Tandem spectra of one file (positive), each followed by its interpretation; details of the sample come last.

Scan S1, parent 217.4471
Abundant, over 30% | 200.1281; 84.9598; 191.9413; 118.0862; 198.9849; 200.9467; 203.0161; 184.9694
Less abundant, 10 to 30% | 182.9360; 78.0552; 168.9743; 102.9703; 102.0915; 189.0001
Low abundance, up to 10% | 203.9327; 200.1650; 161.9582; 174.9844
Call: Not annotated. Elutes at 21 s.

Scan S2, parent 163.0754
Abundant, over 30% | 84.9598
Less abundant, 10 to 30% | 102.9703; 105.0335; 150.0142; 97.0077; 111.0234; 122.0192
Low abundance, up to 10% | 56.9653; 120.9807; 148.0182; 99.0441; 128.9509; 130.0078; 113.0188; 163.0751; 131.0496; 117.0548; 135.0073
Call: Ion formula probably C10H11O2+. Some main peaks are unassigned, so the spectrum may be mixed. Elutes at 21 s.

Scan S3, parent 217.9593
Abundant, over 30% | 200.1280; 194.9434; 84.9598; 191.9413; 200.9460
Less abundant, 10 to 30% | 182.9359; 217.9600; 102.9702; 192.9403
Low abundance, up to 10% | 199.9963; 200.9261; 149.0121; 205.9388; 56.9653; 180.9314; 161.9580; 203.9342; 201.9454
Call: Likely inorganic or metal-containing ion. Estimated probability 0.80. Elutes at 57 s.

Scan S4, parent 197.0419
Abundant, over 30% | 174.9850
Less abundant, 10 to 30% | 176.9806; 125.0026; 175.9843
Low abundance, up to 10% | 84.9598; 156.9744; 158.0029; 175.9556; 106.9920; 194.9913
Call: Likely inorganic or metal-containing ion. Estimated probability 0.65. Elutes at 77 s.

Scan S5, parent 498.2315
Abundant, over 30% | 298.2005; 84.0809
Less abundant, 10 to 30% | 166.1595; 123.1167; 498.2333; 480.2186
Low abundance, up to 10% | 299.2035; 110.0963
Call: Small ions: 166.1595 C11H20N+, 123.1167 C9H15+, 84.0809 C5H10N+. Candidate ion formulas, none certain: C28H36NO5S+ 0.30. Elutes at 161 s.

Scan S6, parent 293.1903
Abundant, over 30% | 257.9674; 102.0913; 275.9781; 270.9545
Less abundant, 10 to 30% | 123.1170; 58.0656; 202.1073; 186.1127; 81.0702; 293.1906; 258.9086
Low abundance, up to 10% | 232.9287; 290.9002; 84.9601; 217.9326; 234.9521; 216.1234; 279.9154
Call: Small ions: 123.1170 C9H15+, 102.0913 C5H12NO+, 81.0702 C6H9+, 58.0656 C3H8N+. Elutes at 187 s.

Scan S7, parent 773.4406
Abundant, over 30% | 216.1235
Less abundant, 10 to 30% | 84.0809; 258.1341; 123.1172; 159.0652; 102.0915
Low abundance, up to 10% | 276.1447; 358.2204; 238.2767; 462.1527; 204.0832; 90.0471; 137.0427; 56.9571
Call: Small ions: 123.1172 C9H15+, 102.0915 C5H12NO+, 84.0809 C5H10N+. Elutes at 202 s.

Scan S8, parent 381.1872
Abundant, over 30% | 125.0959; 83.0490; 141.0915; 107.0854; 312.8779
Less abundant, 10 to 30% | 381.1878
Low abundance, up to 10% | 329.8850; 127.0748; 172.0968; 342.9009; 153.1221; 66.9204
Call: Small ions: 141.0915 C8H13O2+, 107.0854 C8H11+. Candidate ion formulas, none certain: C15H29N2O9+ 0.24. Elutes at 223 s.

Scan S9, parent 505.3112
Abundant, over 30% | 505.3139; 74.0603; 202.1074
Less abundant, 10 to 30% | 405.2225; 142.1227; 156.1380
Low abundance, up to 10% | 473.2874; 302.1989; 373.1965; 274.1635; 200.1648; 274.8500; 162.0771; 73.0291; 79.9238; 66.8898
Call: Precursor loses CH4O to 473.2874. Small ions: 142.1227 C8H16NO+, 74.0603 C3H8NO+, 73.0291 C3H5O2+. Elutes at 225 s.

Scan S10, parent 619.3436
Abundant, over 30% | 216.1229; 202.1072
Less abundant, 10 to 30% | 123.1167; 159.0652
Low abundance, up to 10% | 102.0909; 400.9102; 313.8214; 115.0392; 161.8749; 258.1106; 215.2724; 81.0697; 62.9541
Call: Small ions: 123.1167 C9H15+, 115.0392 C5H7O3+, 81.0697 C6H9+. Candidate ion formulas, none certain: C29H51N2O12+ 0.15. Elutes at 227 s.

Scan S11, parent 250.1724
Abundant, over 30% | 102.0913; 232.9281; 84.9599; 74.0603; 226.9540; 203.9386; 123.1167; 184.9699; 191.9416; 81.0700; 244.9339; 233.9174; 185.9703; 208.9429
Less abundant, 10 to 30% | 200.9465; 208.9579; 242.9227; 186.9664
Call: No confident match or formula. Elutes at 243 s.

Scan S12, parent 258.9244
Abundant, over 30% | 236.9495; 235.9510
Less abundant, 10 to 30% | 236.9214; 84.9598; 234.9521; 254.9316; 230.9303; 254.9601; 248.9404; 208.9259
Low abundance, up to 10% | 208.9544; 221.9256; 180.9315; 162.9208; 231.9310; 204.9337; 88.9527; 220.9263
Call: Likely inorganic or metal-containing ion. Estimated probability 0.80. Elutes at 246 s.

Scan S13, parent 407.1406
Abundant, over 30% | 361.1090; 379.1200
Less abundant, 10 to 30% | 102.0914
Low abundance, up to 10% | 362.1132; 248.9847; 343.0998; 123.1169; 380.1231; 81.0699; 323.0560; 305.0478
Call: Small ions: 123.1169 C9H15+, 102.0914 C5H12NO+. Elutes at 266 s.

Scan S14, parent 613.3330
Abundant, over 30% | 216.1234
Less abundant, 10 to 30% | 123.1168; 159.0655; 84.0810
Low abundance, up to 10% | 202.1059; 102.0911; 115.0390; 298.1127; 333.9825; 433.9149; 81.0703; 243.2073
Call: Small ions: 123.1168 C9H15+, 115.0390 C5H7O3+, 84.0810 C5H10N+, 81.0703 C6H9+. Candidate ion formulas, none certain: C30H49N2O11+ 0.22. Elutes at 268 s.

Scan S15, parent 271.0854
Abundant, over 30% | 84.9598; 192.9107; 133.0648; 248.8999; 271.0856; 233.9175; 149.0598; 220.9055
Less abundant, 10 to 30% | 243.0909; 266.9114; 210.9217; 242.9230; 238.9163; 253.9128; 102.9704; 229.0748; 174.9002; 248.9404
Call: Precursor loses CO to 243.0909, C2H2O to 229.0748. Elutes at 272 s.

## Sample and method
Acquired on: Q Exactive
Study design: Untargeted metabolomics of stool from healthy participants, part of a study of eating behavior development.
Method: C18 RP-UHPLC, Q Exactive, positive mode
Run type: blank
Data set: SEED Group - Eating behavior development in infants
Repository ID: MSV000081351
